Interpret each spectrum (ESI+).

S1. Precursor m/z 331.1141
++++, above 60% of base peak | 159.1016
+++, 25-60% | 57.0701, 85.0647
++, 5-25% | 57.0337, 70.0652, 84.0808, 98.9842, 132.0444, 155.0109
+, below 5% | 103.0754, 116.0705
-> Low-mass fragments fit 159.1016 C8H15O3+, 85.0647 C5H9O+, 84.0808 C5H10N+, 70.0652 C4H8N+, 57.0701 C4H9+, 57.0337 C3H5O+. Retention 3.6 min.

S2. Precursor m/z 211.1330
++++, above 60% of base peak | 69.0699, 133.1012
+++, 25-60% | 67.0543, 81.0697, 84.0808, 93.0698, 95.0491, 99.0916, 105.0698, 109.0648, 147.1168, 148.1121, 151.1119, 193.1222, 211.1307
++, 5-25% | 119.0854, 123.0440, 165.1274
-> Neutral losses: H2O to 193.1222, CH2O2 to 165.1274, C2H4O2 to 151.1119, CH2O2 + H2O to 147.1168. Low-mass fragments fit 165.1274 C11H17O+, 151.1119 C10H15O+, 148.1121 C10H14N+, 147.1168 C11H15+, 133.1012 C10H13+, 123.0440 C7H7O2+, 119.0854 C9H11+, 109.0648 C7H9O+, 105.0698 C8H9+, 95.0491 C6H7O+, 93.0698 C7H9+, 81.0697 C6H9+, 69.0699 C5H9+, 67.0543 C5H7+. Retention 3.7 min.

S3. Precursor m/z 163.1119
++++, above 60% of base peak | 163.1116 [C11H15O+ (precursor)]
+++, 25-60% | 79.0541 [C6H7+ loss of C5H8O], 93.0698 [C7H9+ loss of C4H6O], 107.0854 [C8H11+ loss of C3H4O], 119.0856 [C9H11+ loss of C2H4O], 122.0600, 135.1167 [C10H15+ loss of CO]
++, 5-25% | 55.0180 [C3H3O+], 67.0542 [C5H7+ loss of C6H8O], 81.0699 [C6H9+ loss of C5H6O], 95.0492 [C6H7O+ loss of C5H8], 117.0525, 117.0694 [C9H9+ loss of C2H6O], 118.0653, 121.1012 [C9H13+ loss of C2H2O], 145.0477, 145.1011 [C11H13+ loss of H2O], 146.0601
-> Ion formula C11H15O+; adduct and structure open. Estimated probability 1.00. Retention 4.0 min.

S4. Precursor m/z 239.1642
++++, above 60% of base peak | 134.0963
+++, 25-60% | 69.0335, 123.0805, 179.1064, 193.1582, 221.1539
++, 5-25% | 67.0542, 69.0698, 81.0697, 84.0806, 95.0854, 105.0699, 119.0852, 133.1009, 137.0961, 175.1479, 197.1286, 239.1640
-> Neutral losses: H2O to 221.1539, CH2O2 to 193.1582, CH2O2 + H2O to 175.1479. Low-mass fragments fit 137.0961 C9H13O+, 133.1009 C10H13+, 123.0805 C8H11O+, 119.0852 C9H11+, 105.0699 C8H9+, 95.0854 C7H11+, 81.0697 C6H9+, 69.0698 C5H9+, 69.0335 C4H5O+, 67.0542 C5H7+. Retention 4.3 min.

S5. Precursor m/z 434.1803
++++, above 60% of base peak | 107.0490 [C7H7O+]
++, 5-25% | 57.0700 [C4H9+], 71.0855 [C5H11+], 81.0697 [C6H9+], 84.0807, 85.1011 [C6H13+], 105.0700 [C8H9+], 149.0234 [C8H5O3+], 185.0601 [C12H9O2+], 203.0701 [C12H11O3+], 227.0709 [C14H11O3+], 257.0815 [C15H13O4+], 269.0788, 275.0910 [C15H15O5+], 291.1021 [C19H15O3+], 317.2117, 321.1118 [C20H17O4+], 335.2220
-> C22H28NO8+; most likely C22H24O8 as [M+NH4]+. No structure assigned. Estimated probability 0.75. Retention 4.7 min.
Possible structures for C22H24O8 [M+NH4]+ (probability): 15% O=C(C=Cc1ccccc1)OCC1OC(Oc2ccccc2CO)C(O)C(O)C1O | 11% O=C(C=Cc1ccccc1)OCc1ccccc1OC1OC(CO)C(O)C(O)C1O | 74% none of these

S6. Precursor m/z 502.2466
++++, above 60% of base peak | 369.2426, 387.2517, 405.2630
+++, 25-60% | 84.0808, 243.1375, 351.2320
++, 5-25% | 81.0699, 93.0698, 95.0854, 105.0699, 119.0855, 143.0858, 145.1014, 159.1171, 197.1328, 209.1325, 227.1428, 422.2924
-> Low-mass fragments fit 159.1171 C12H15+, 145.1014 C11H13+, 143.0858 C11H11+, 119.0855 C9H11+, 105.0699 C8H9+, 95.0854 C7H11+, 93.0698 C7H9+, 84.0808 C5H10N+, 81.0699 C6H9+. Often a marker: 84.0808 (lysine or pipecolate immonium); isomers are possible. Retention 5.2 min.

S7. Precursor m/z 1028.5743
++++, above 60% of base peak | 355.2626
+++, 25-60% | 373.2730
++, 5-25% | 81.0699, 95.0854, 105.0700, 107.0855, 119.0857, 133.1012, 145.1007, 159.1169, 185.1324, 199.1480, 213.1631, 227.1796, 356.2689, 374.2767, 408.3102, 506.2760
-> Low-mass fragments fit 159.1169 C12H15+, 145.1007 C11H13+, 133.1012 C10H13+, 119.0857 C9H11+, 107.0855 C8H11+, 105.0700 C8H9+, 95.0854 C7H11+, 81.0699 C6H9+. Retention 5.6 min.

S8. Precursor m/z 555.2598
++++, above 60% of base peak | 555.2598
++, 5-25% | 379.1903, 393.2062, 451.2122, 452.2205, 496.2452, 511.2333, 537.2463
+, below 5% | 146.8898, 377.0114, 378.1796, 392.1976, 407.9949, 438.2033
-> Candidate ion formulas, none certain: C31H39O9+ (score 0.84, explains 79%); C32H35N4O5+ (score 0.16, explains 77%). The first would be C31H38O9 as [M+H]+. Under C31H39O9+: fragments: 537.2463 C31H37O8+, 511.2333 C29H35O8+, 451.2122 C27H31O6+, 393.2062 C25H29O4+, 379.1903 C24H27O4+. Neutral losses: C6H10O5 to 393.2062. Retention 6.6 min.

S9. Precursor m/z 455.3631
++++, above 60% of base peak | 86.0963 [C5H12N+], 145.1335 [C7H17N2O+]
+++, 25-60% | 128.1069 [C7H14NO+]
++, 5-25% | 67.0543 [C5H7+], 69.0697 [C5H9+], 72.0443 [C3H6NO+], 79.0542 [C6H7+], 81.0699 [C6H9+], 91.0630, 93.0696 [C7H9+], 95.0855 [C7H11+], 98.9841, 105.0699 [C8H9+], 117.0699 [C9H9+], 155.0102, 171.1167 [C13H15+], 314.2764, 455.3624 [C29H47N2O2+ (precursor)]
-> C29H47N2O2+; most likely C29H46N2O2 as [M+H]+. No structure assigned. Estimated probability 0.85. Retention 8.0 min.

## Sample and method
Organism or sample type: Mus musculus
Acquired on: Q Exactive
Extract: 70% methanol
Genotype: wild type
Material: feces
Project: BAAT knockout mouse metabolome
Keywords: Mouse, bile acid, BAAT
